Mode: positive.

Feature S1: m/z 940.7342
267.1894 4
269.2020 2
285.2355 4
335.2864 6
337.2656 8
619.5812 32 C44H75O+
621.5477 100 C42H71NO2+•
622.2750 3
623.5882 5
643.5401 6 C45H71O2+
645.5686 7
647.5782 2
905.8793 4
923.1071 11
923.8289 42
-> Ion formula C61H98NO6+; adduct and structure open. Class: Glycerolipids. A better scan would help confirm this. (p = 0.98). tR 1553 s.

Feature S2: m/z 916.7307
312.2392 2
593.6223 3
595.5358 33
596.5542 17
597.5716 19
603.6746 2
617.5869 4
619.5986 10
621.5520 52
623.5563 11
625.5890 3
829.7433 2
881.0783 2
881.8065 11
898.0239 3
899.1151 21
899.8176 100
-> Best ion formula, uncertain: C59H96NO6+. The selected precursor is its M+2 isotope peak. tR 1553 s.

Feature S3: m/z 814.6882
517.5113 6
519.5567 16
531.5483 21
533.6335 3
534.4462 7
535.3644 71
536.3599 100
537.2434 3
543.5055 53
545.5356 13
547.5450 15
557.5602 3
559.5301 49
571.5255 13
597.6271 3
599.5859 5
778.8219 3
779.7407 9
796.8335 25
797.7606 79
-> Best ion formula, uncertain: C51H92NO6+. A better scan would help confirm this. tR 1555 s.

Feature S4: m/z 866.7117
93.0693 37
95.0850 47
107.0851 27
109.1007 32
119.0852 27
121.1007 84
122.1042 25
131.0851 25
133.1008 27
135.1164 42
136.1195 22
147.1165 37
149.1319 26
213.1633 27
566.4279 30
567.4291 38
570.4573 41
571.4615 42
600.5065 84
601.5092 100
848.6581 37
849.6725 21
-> Best ion formula, uncertain: C55H94NO6+. The selected precursor is its M+2 isotope peak. (p = 0.71). tR 1560 s.

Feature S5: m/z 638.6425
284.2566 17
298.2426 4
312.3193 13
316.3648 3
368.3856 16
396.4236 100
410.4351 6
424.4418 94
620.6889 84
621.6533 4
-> Best ion formula, uncertain: C41H84NO3+. Some main peaks are unassigned, so the spectrum may be mixed. tR 1561 s.

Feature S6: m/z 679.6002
95.0850 4 C7H11+
109.1007 4 C8H13+
121.1008 3 C9H13+
123.1164 3 C9H15+
135.1165 6 C10H15+
137.1322 3 C10H17+
161.1321 3 C12H17+
175.1478 3 C13H19+
177.1633 6 C13H21+
189.1633 6 C14H21+
191.1790 6 C14H23+
215.1789 5 C16H23+
233.1893 10 C16H25O+
287.2363 12 C20H31O+
323.3302 5 C22H43O+
352.3924 3
366.3721 3
405.3507 3 C30H45+
423.3611 9 C30H47O+
473.3978 5 C31H53O3+
660.7034 2
679.6007 100 precursor
-> [M+H]+ of C46H78O3; a weak lead is CCCCCCCCCCCCCCCC(=O)OC1CCC2(C)C(CCC3(C)C2C(=O)C=C2C4C(C)C(C)CCC4(C)CCC23C)C1(C)C or something close to it. (p = 0.51). tR 1562 s.

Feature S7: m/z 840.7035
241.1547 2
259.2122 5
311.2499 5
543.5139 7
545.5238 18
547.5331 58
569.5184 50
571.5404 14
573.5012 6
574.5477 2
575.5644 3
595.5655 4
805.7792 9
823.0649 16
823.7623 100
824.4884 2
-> Best ion formula, uncertain: C53H94NO6+. A better scan would help confirm this. tR 1564 s.

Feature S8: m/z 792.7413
95.0850 6 C7H11+
97.1006 4
109.1007 5 C8H13+
121.1007 2
123.1163 3
296.3309 3
357.3504 3
360.3611 4 C25H46N+
362.3770 13 C25H48N+
374.3772 60 C26H48N+
375.3610 9 C26H47O+
378.3721 8 C25H48NO+
380.3880 5 C25H50NO+
392.3878 100 C26H50NO+
396.3825 5 C25H50NO2+
406.3696 2
410.3980 52 C26H52NO2+
424.3771 6 C26H50NO3+
428.4085 5 C26H54NO3+
738.7108 7 C50H92NO2+ loss of 3 H2O
756.7202 40 C50H94NO3+ loss of 2 H2O
774.7311 79 C50H96NO4+ loss of H2O
-> Tentatively the lipid Cer 50:2;O4 (C50H97NO5, [M+H]+). (p = 0.69). tR 1566 s.

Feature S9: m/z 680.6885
284.2940 2
326.3409 15 C21H44NO+
336.3614 16 C23H46N+
354.3722 33 C23H48NO+
372.3828 7 C23H50NO2+
644.6686 7 C44H86NO+ loss of 2 H2O
662.6787 100 C44H88NO2+ loss of H2O
-> Probably Cer 44:0;O2, C44H89NO3, as [M+H]+. (p = 0.87). tR 1571 s.

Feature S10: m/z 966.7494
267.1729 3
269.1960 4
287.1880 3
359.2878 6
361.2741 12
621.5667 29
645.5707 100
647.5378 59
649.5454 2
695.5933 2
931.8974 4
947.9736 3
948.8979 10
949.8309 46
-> Best ion formula, uncertain: C63H100NO6+. A better scan would help confirm this. tR 1572 s.

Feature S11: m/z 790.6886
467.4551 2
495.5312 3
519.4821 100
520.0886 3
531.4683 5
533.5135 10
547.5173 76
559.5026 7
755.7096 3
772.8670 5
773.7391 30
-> Ion formula C49H92NO6+; adduct and structure open. A better scan would help confirm this. tR 1573 s.

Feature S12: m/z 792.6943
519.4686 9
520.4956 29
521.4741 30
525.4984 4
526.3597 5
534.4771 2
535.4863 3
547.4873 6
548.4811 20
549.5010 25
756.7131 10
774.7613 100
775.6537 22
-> Best ion formula, uncertain: C49H92NO6+. The selected precursor is its M+2 isotope peak. tR 1576 s.

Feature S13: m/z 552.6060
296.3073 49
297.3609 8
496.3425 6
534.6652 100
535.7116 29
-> Best ion formula, uncertain: C37H78NO+. A better scan would help confirm this. tR 1578 s.

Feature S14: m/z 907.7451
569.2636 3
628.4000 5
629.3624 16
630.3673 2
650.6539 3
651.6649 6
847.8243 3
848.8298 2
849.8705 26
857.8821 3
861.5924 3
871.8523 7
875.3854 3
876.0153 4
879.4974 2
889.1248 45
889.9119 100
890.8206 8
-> Ion formula C57H99N2O6+; adduct and structure open. Another ion of the same compound would help confirm this. Some main peaks are unassigned, so the spectrum may be mixed. tR 1580 s.

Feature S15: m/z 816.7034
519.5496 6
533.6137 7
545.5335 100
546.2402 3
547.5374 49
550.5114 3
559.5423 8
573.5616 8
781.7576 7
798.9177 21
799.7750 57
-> Best ion formula, uncertain: C51H94NO6+. A better scan would help confirm this. tR 1581 s.

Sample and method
Source given for the study: soil microbial community
Mass spectrometer: LTQ Orbitrap Velos Pro
Preparation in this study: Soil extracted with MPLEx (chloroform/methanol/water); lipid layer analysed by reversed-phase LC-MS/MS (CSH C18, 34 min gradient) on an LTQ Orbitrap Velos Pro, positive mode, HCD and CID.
Treatment: dry soil, no rewetting
Time: 0 min after wet-up
Method: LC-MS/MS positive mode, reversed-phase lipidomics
Material: arid grassland soil
Dataset: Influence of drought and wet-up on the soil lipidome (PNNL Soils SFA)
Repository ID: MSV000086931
